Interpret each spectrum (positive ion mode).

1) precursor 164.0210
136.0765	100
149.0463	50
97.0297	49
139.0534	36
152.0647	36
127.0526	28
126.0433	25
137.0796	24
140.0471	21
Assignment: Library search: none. No confident formula. Retention 3.9 min.

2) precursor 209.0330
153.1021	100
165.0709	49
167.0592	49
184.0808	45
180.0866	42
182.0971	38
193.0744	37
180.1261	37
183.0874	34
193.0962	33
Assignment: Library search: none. No confident formula. Retention 4.0 min.

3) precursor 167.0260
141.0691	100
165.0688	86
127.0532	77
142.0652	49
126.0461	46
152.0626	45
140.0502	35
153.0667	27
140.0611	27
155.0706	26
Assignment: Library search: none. No confident formula. Retention 4.0 min.

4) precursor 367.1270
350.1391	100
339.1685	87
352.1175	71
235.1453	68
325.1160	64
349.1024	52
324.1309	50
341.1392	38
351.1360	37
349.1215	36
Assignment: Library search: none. No confident formula. Losses from the precursor: C2H2O to 325.1160. Retention 4.0 min.

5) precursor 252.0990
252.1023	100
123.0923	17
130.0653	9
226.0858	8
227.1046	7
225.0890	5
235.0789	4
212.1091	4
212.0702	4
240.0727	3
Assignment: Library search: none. No confident formula. Losses from the precursor: HCN to 225.0890. By mass alone: 130.0653 C9H8N+, 123.0923 C7H11N2+. Retention 4.1 min.

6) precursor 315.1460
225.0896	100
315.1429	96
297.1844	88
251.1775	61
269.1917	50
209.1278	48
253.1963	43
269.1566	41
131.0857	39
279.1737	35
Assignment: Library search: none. No confident formula. By mass alone: 131.0857 C10H11+. Retention 4.1 min.

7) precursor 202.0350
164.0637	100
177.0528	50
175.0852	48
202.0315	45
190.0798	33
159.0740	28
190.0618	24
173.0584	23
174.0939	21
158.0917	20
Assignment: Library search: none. No confident formula. Retention 4.2 min.

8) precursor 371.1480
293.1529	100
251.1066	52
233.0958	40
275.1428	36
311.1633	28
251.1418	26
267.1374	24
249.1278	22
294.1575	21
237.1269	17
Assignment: Ion formula probably C19H24NaO6+. Retention 4.2 min.

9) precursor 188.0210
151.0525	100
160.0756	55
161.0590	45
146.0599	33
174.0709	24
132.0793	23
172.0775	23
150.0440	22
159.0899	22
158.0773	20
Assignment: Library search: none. No confident formula. Retention 4.3 min.

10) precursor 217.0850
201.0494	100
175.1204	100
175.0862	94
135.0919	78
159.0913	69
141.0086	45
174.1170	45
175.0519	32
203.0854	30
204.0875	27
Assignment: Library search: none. No confident formula. By mass alone: 159.0913 C10H11N2+, 135.0919 C8H11N2+. Retention 4.3 min.

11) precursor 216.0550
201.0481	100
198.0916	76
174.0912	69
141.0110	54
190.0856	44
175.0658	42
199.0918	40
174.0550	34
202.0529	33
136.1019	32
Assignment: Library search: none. No confident formula. Retention 4.4 min.

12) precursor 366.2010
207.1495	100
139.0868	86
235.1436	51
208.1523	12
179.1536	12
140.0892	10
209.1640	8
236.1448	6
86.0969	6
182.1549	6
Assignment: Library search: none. No confident formula. By mass alone: 139.0868 C7H11N2O+, 86.0969 C5H12N+. Retention 4.4 min.

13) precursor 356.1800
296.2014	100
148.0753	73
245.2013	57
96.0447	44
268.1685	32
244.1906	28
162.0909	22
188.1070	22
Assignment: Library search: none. Candidate ion formulas, none certain: C20H26N3OS+, score 0.80. Top candidate: [M+H]+ of C20H25N3OS. If C20H26N3OS+: assigned ions: 296.2014 C20H26NO+, 148.0753 C9H10NO+. Retention 4.4 min.

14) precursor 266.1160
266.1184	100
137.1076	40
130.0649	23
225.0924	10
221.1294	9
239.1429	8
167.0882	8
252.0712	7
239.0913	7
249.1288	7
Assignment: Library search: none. No confident formula. By mass alone: 137.1076 C8H13N2+, 130.0649 C9H8N+. Retention 4.4 min.

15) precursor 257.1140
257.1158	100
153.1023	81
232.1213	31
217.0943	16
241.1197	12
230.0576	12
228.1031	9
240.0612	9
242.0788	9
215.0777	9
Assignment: Ion formula probably C11H17N2O5+. Retention 4.4 min.

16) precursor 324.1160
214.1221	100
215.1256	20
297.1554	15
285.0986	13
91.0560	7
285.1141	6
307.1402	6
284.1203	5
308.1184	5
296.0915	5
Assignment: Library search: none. Candidate ion formulas, none certain: C19H19NO2P+, score 0.13. Retention 4.6 min.

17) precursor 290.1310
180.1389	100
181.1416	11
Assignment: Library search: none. Candidate ion formulas, none certain: C16H21NO2P+, score 0.53. Top candidate: [M+H]+ of C16H20NO2P. Retention 4.6 min.

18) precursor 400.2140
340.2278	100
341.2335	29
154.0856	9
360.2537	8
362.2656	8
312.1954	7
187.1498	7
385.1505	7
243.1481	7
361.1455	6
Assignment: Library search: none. Candidate ion formulas, none certain: C23H30NO5+, score 0.08. Retention 4.6 min.

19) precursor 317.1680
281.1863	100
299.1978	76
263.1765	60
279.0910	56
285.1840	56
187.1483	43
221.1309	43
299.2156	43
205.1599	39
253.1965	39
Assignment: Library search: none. No confident formula. Retention 4.7 min.

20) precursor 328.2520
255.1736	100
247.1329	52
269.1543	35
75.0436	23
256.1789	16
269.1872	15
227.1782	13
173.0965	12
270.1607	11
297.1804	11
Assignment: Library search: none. No confident formula. By mass alone: 75.0436 C3H7O2+. Retention 4.7 min.

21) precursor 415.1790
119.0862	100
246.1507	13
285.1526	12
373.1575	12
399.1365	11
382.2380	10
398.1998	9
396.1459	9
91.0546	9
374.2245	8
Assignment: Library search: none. Candidate ion formulas, none certain: C23H28ClN2O3+, score 0.34. By mass alone: 119.0862 C9H11+, 91.0546 C7H7+. Retention 4.7 min.

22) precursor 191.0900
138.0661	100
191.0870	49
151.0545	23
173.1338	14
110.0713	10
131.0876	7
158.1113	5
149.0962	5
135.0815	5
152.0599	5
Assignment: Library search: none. No confident formula. By mass alone: 138.0661 C6H8N3O+, 110.0713 C5H8N3+. Retention 4.7 min.

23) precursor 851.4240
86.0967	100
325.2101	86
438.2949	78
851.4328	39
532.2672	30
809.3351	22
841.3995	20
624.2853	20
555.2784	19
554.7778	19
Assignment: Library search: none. No confident formula. By mass alone: 86.0967 C5H12N+. Retention 4.8 min.

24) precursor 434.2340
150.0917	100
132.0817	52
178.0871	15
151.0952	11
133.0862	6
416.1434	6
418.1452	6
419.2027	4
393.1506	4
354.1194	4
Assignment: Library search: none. Candidate ion formulas, none certain: C27H32NO4+, score 0.84. Top candidate: [M+H]+ of C27H31NO4. If C27H32NO4+: assigned ions: 178.0871 C10H12NO2+, 150.0917 C9H12NO+, 132.0817 C9H10N+. Retention 4.8 min.

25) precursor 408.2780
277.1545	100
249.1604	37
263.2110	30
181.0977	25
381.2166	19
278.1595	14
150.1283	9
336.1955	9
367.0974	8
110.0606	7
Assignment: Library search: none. No confident formula. By mass alone: 150.1283 C10H16N+, 110.0606 C6H8NO+. Retention 4.8 min.

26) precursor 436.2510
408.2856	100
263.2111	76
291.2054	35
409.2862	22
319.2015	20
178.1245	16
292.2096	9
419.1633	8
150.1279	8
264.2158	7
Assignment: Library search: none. No confident formula. By mass alone: 150.1279 C10H16N+. Retention 4.9 min.

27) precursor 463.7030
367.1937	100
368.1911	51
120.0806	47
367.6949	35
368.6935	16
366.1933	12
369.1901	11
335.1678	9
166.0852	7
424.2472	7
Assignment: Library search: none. No confident formula. By mass alone: 120.0806 C8H10N+. Retention 4.9 min.

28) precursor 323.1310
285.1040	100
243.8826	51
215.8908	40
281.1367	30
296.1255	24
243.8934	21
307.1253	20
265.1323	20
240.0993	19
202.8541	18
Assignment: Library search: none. No confident formula. Retention 5.0 min.

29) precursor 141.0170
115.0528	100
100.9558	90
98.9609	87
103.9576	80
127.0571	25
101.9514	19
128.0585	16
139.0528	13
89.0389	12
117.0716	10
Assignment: Likely inorganic or metal-containing ion. Retention 5.0 min.

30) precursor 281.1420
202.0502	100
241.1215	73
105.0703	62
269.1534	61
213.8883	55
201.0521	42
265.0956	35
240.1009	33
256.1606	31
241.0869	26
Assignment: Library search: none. No confident formula. By mass alone: 105.0703 C8H9+. Retention 5.2 min.

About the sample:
Sample origin: Lecanicillium psalliotae
Mass spectrometer: Xevo TQ MS
This injection: medium: coffee; strain: H35
Project: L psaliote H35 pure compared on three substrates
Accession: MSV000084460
